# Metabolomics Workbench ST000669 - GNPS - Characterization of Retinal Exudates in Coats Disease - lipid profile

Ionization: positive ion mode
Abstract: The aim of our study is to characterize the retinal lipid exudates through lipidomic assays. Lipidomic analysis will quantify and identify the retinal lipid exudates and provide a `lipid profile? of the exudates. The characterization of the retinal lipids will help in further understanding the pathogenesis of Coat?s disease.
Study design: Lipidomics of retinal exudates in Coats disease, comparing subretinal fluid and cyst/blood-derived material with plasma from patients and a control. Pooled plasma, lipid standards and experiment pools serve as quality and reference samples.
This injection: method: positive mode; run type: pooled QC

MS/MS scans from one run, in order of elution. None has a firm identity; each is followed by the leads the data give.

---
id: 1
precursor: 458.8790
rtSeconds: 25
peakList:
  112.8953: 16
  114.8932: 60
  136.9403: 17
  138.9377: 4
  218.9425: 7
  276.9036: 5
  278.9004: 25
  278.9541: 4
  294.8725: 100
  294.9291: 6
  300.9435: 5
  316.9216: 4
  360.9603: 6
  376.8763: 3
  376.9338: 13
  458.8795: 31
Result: Reads as inorganic or metal-containing ion.

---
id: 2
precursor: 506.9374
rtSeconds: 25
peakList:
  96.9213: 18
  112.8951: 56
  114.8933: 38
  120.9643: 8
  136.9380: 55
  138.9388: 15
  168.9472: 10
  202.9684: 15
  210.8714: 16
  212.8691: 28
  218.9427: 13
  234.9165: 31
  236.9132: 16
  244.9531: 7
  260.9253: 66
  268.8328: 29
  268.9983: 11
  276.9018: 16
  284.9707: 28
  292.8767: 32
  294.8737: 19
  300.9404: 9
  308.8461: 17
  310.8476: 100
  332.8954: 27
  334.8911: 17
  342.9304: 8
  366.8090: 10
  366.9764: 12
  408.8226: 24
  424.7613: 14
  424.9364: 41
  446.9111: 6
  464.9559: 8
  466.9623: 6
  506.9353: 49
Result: Reads as inorganic or metal-containing ion.

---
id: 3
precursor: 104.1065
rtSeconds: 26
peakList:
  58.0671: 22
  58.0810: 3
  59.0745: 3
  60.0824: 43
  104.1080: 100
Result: Tentative composition C5H14NO+. The call may need more than this one scan.

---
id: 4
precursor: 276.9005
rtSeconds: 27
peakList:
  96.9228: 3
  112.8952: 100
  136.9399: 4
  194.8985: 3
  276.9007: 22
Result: Reads as salt cluster ion (C4H6O4ClNa2K2+).

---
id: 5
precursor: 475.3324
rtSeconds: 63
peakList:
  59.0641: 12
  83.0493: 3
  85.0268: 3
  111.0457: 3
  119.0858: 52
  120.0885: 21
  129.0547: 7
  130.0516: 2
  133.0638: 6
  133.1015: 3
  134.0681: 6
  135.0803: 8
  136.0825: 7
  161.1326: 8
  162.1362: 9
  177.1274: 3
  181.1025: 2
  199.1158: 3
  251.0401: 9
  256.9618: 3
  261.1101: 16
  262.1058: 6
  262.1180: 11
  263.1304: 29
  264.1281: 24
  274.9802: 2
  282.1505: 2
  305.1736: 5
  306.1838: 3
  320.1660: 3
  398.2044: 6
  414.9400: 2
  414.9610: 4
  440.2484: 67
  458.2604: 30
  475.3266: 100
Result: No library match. No formula scored well. Small ions: 161.1326 C12H17+, 119.0858 C9H11+.

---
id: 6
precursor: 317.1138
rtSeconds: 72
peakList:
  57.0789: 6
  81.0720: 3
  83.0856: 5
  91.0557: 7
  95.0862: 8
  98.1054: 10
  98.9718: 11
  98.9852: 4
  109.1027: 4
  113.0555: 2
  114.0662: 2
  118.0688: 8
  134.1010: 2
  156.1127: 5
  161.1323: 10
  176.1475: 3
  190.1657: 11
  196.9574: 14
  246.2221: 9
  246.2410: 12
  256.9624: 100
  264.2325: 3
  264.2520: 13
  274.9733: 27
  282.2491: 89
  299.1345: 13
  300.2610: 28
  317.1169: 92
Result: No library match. No formula scored well. Small ions: 161.1323 C12H17+, 95.0862 C7H11+, 83.0856 C6H11+.

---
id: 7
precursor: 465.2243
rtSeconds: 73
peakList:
  133.0647: 2  # C9H9O+
  186.2229: 1
  233.1196: 1
  331.1495: 1
  387.3379: 1
  401.3501: 1
  405.1669: 33  # C23H26NaO5+ loss of C3H8O
  412.3375: 2
  447.3491: 1
  447.3611: 1
  465.2240: 100  # precursor
Result: Likely formula C26H34O6 ([M+Na]+, ion C26H34NaO6+). This ion alone may not settle the call.

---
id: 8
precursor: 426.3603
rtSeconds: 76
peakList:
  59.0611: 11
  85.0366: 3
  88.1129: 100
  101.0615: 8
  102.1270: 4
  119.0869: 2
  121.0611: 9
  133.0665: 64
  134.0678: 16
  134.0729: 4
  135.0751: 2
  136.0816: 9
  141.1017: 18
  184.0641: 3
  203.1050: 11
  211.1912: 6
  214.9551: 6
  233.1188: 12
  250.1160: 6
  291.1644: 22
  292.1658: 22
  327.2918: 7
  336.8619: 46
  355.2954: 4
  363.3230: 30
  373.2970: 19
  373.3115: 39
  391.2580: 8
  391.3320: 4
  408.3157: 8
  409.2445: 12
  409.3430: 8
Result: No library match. No formula scored well. Small ions: 88.1129 C5H14N+, 59.0611 C2H7N2+.
